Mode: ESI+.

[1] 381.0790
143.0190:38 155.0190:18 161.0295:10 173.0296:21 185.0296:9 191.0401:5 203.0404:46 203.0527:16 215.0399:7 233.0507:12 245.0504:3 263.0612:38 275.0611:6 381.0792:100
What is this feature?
Tentative composition C15H18NaO10+. A better scan would help confirm this. RT 0.3 min.
Peak formulas, by exact mass: m/z 381.0792 precursor; m/z 245.0504 C6H13O10+; m/z 233.0507 C5H13O10+; m/z 215.0399 C5H11O9+; m/z 203.0527 C6H12NaO6+; m/z 203.0404 C4H11O9+; m/z 185.0296 C4H9O8+; m/z 173.0296 C3H9O8+; m/z 155.0190 C3H7O7+; m/z 143.0190 C2H7O7+

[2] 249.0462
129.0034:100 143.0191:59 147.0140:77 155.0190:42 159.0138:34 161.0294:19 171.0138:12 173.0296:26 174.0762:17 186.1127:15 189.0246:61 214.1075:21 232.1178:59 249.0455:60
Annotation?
Precursor loses C2H4O2 to 189.0246. RT 0.3 min.

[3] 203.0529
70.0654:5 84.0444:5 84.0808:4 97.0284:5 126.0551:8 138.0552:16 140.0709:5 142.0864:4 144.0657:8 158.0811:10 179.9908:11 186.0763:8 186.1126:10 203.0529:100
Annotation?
Low-mass fragments fit 138.0552 C7H8NO2+, 126.0551 C6H8NO2+, 84.0444 C4H6NO+. RT 0.3 min.

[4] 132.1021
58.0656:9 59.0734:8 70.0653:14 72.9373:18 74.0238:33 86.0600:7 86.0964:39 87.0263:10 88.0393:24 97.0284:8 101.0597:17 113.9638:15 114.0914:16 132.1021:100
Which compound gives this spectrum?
Likely formula C6H13NO2 ([M+H]+, ion C6H14NO2+). RT 0.3 min.
Peak formulas, by exact mass: m/z 132.1021 precursor; m/z 114.0914 C6H12NO+ (loss of H2O); m/z 101.0597 C5H9O2+ (loss of CH5N); m/z 88.0393 C3H6NO2+ (loss of C3H8); m/z 86.0964 C5H12N+ (loss of CH2O2); m/z 86.0600 C4H8NO+ (loss of C2H6O); m/z 74.0238 C2H4NO2+ (loss of C4H10); m/z 70.0653 C4H8N+ (loss of C2H6O2); m/z 58.0656 C3H8N+ (loss of C3H6O2)

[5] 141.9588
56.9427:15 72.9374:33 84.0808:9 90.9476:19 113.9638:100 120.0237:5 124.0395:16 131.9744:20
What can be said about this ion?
Likely inorganic or metal-containing ion. RT 0.3 min.

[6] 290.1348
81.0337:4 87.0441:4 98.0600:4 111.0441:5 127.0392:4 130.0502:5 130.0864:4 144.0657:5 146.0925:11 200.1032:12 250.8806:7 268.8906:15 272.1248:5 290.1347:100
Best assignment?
The ion is C11H20N3O6+. RT 0.3 min.
Peak formulas, by exact mass: m/z 290.1347 precursor; m/z 272.1248 C11H18N3O5+ (loss of H2O); m/z 200.1032 C8H14N3O3+ (loss of C3H6O3); m/z 146.0925 C5H12N3O2+; m/z 144.0657 C6H10NO3+; m/z 130.0864 C6H12NO2+; m/z 130.0502 C5H8NO3+; m/z 127.0392 C6H7O3+; m/z 111.0441 C6H7O2+; m/z 98.0600 C5H8NO+; m/z 87.0441 C4H7O2+; m/z 81.0337 C5H5O+

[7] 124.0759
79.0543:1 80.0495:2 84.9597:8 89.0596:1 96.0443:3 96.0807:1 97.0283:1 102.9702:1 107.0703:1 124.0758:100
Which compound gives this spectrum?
The ion is C7H10NO+. A better scan would help confirm this. RT 0.3 min.

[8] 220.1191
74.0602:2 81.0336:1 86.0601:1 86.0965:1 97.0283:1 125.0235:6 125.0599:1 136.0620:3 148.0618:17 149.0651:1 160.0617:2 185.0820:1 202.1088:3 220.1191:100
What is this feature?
[M+H]+ of C10H13N5O, probably Zeatin, CC(=CCNc1nc[nH]c2ncnc1-2)CO. Likely class: Imidazopyrimidines. RT 0.3 min.
Peak formulas, by exact mass: m/z 220.1191 precursor; m/z 202.1088 C10H12N5+ (loss of H2O); m/z 185.0820 C10H9N4+ (loss of H2O + NH3); m/z 160.0617 C7H6N5+ (loss of C3H8O); m/z 148.0618 C6H6N5+ (piece *CNc1nc[nH]c2ncnc1-2); m/z 136.0620 C5H6N5+ protonated adenine; m/z 86.0601 C4H8NO+; m/z 81.0336 C5H5O+; m/z 74.0602 C3H8NO+
Possible structures for C10H13N5O [M+H]+ (probability): Zeatin, CC(=CCNc1nc[nH]c2ncnc1-2)CO 0.87; none of these 0.13

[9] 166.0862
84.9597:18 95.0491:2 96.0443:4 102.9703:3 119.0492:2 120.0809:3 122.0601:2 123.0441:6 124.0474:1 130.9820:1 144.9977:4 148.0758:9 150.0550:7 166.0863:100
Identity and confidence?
The ion is C9H12NO2+. RT 0.3 min.
Peak formulas, by exact mass: m/z 166.0863 precursor; m/z 150.0550 C8H8NO2+ (loss of CH4); m/z 148.0758 C9H10NO+ (loss of H2O); m/z 123.0441 C7H7O2+ (loss of C2H5N); m/z 122.0601 C7H8NO+ (loss of C2H4O); m/z 120.0809 C8H10N+ (loss of CH2O2); m/z 119.0492 C8H7O+ (loss of CH5NO); m/z 96.0443 C5H6NO+ (loss of C4H6O); m/z 95.0491 C6H7O+ (loss of C3H5NO)

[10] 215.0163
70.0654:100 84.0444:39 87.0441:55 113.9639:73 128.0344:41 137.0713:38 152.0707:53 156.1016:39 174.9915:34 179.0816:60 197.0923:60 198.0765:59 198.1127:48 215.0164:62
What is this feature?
Low-mass fragments fit 87.0441 C4H7O2+. RT 0.4 min.

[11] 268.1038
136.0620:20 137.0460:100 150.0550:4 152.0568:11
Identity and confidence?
Tentatively Adenosine, Nc1ncnc2c1ncn2C1OC(CO)C(O)C1O (C10H13N5O4, [M+H]+). RT 0.4 min.
Peak formulas, by exact mass: m/z 152.0568 C5H6N5O+; m/z 150.0550 C8H8NO2+; m/z 137.0460 C5H5N4O+; m/z 136.0620 C5H6N5+
Possible structures for C10H13N5O4 [M+H]+ (probability): Adenosine, Nc1ncnc2c1ncn2C1OC(CO)C(O)C1O 0.63; 2'-Deoxyguanosine, N=c1nc(O)c2ncn(C3CC(O)C(CO)O3)c2[nH]1 0.03; none of these 0.34

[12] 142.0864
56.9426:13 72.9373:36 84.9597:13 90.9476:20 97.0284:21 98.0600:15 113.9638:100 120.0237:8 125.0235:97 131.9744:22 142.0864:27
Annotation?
Tentative composition C7H12NO2+. Some main peaks are unassigned, so the spectrum may be mixed. RT 0.4 min.

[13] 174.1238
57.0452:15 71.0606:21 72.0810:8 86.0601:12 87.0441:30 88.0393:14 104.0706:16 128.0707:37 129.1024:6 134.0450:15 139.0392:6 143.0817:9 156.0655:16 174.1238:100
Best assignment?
Likely formula C7H15N3O2 ([M+H]+, ion C7H16N3O2+). Likely class: Carboxylic acids and derivatives. RT 0.4 min.
Peak formulas, by exact mass: m/z 174.1238 precursor; m/z 143.0817 C6H11N2O2+ (loss of CH5N); m/z 129.1024 C6H13N2O+ (loss of CH3NO); m/z 128.0707 C6H10NO2+ (loss of CH6N2); m/z 104.0706 C4H10NO2+ (loss of C3H6N2); m/z 88.0393 C3H6NO2+ (loss of C4H10N2); m/z 87.0441 C4H7O2+ (loss of C3H9N3); m/z 86.0601 C4H8NO+ (loss of C3H8N2O); m/z 72.0810 C4H10N+; m/z 71.0606 C3H7N2+; m/z 57.0452 C2H5N2+
Possible structures for C7H15N3O2 [M+H]+ (probability): CN=C(NC)NCCCC(=O)O (in silico) 0.22; none of these 0.78

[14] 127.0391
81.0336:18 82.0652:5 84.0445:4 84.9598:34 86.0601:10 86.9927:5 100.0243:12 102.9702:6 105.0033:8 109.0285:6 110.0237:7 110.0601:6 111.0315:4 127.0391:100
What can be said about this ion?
The ion is C6H7O3+. RT 0.4 min.

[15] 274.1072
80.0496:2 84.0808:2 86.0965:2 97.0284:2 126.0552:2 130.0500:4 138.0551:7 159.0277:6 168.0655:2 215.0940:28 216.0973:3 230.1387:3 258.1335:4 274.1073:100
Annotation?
Likely formula C15H15NO4 ([M+H]+, ion C15H16NO4+). A better scan would help confirm this. RT 0.4 min.
Peak formulas, by exact mass: m/z 274.1073 precursor; m/z 215.0940 C13H13NO2+•; m/z 168.0655 C8H10NO3+; m/z 138.0551 C7H8NO2+; m/z 130.0500 C5H8NO3+; m/z 126.0552 C6H8NO2+; m/z 97.0284 C5H5O2+; m/z 84.0808 C5H10N+; m/z 80.0496 C5H6N+

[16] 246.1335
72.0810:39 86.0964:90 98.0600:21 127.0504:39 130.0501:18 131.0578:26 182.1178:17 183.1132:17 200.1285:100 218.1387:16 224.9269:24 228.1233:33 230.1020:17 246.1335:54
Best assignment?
Likely formula C11H19NO5 ([M+H]+, ion C11H20NO5+). Likely class: Carboxylic acids and derivatives. RT 0.4 min.
Peak formulas, by exact mass: m/z 246.1335 precursor; m/z 230.1020 C10H16NO5+ (loss of CH4); m/z 228.1233 C11H18NO4+ (loss of H2O); m/z 218.1387 C10H20NO4+ (loss of CO); m/z 200.1285 C10H18NO3+ (loss of CH2O2); m/z 182.1178 C10H16NO2+ (loss of CH2O2 + H2O); m/z 130.0501 C5H8NO3+; m/z 98.0600 C5H8NO+; m/z 86.0964 C5H12N+; m/z 72.0810 C4H10N+

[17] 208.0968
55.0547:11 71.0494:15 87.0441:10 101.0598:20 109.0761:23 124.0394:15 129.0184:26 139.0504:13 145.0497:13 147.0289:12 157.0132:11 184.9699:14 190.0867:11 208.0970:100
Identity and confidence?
Precursor loses H2O to 190.0867. Low-mass fragments fit 139.0504 C6H7N2O2+, 124.0394 C6H6NO2+, 101.0598 C5H9O2+, 87.0441 C4H7O2+, 71.0494 C4H7O+, 55.0547 C4H7+. RT 0.4 min.

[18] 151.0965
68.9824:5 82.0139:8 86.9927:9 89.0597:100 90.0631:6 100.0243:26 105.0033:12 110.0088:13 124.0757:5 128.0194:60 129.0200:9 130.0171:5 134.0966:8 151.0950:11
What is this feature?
Tentatively Triethylene glycol, OCCOCCOCCO or a related isomer (C6H14O4, [M+H]+). RT 0.4 min.

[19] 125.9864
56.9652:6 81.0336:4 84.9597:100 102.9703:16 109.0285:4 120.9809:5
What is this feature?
Reads as calcium adduct ion (CaC3H4NO2+). RT 0.4 min.

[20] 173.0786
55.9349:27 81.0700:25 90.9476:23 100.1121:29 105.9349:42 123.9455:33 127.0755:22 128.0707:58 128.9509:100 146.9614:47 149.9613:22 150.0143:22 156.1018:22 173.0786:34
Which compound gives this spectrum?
Likely inorganic or metal-containing ion. A better scan would help confirm this. RT 0.4 min.

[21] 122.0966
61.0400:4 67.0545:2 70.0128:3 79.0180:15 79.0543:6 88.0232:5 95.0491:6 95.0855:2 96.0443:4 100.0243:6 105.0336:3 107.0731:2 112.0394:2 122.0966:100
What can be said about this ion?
The ion is C8H12N+. A better scan would help confirm this. RT 0.4 min.

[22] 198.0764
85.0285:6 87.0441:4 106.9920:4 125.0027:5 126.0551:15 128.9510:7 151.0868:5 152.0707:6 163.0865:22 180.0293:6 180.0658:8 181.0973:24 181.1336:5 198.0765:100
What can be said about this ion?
Precursor loses H2O to 180.0658, CH2O2 to 152.0707. Low-mass fragments fit 152.0707 C8H10NO2+, 126.0551 C6H8NO2+, 87.0441 C4H7O2+, 85.0285 C4H5O2+. RT 0.4 min.

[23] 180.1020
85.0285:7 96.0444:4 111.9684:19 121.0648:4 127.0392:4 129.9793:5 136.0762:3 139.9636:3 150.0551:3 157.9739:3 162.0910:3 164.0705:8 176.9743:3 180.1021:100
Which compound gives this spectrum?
The ion is C10H14NO2+. RT 0.4 min.

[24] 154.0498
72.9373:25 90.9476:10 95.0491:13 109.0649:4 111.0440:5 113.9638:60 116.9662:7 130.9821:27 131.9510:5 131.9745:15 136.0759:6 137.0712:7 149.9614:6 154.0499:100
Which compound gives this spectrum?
Tentative composition C7H8NO3+. Some main peaks are unassigned, so the spectrum may be mixed. RT 0.4 min.

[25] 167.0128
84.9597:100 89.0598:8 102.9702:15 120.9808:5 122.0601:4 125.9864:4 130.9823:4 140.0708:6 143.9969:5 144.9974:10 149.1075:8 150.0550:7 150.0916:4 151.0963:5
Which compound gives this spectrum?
Likely inorganic or metal-containing ion. RT 0.4 min.

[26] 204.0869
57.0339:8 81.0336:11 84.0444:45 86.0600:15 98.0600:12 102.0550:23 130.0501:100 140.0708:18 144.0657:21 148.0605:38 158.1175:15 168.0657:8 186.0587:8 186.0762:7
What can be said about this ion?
Tentatively 2-(propanoylamino)pentanedioic acid, CCC(=O)NC(CCC(=O)O)C(=O)O or a related isomer (C8H13NO5, [M+H]+). Likely class: Carboxylic acids and derivatives. RT 0.5 min.
Peak formulas, by exact mass: m/z 186.0762 C8H12NO4+ (loss of H2O); m/z 168.0657 C8H10NO3+ (loss of 2 H2O); m/z 148.0605 C5H10NO4+ (loss of C3H4O); m/z 144.0657 C6H10NO3+ (loss of C2H4O2); m/z 140.0708 C7H10NO2+ (loss of CH2O2 + H2O); m/z 130.0501 C5H8NO3+ (loss of C3H6O2); m/z 102.0550 C4H8NO2+; m/z 98.0600 C5H8NO+; m/z 86.0600 C4H8NO+; m/z 84.0444 C4H6NO+; m/z 81.0336 C5H5O+; m/z 57.0339 C3H5O+
Possible structures for C8H13NO5 [M+H]+ (probability): 2-(propanoylamino)pentanedioic acid, CCC(=O)NC(CCC(=O)O)C(=O)O 0.41; none of these 0.59

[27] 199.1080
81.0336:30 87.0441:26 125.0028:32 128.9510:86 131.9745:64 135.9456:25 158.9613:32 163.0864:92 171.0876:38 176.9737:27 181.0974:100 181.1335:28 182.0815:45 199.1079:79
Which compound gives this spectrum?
Tentative composition C9H15N2O3+. RT 0.5 min.

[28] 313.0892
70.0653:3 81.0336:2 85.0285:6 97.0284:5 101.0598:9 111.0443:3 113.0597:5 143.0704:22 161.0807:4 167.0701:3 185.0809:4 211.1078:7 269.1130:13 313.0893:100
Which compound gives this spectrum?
Low-mass fragments fit 161.0807 C7H13O4+, 143.0704 C7H11O3+, 113.0597 C6H9O2+, 111.0443 C6H7O2+, 101.0598 C5H9O2+, 97.0284 C5H5O2+, 85.0285 C4H5O2+, 81.0336 C5H5O+, 70.0653 C4H8N+. RT 0.5 min.

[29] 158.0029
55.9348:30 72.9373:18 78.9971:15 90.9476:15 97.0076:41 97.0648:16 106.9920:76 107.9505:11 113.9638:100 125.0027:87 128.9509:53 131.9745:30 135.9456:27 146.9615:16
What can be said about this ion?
Reads as iron adduct ion (FeC5H10O2+). RT 0.5 min.

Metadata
Species: Homo sapiens
Acquired on: Q Exactive
Preparation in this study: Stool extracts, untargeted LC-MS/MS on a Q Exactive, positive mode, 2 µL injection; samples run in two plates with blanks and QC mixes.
Clinical group: schizophrenia
Method: positive mode, Q Exactive
Material: stool
Data set: Schizophrenia and aging study
Tags: Metabolomics, Stool, LC/MS
Accession: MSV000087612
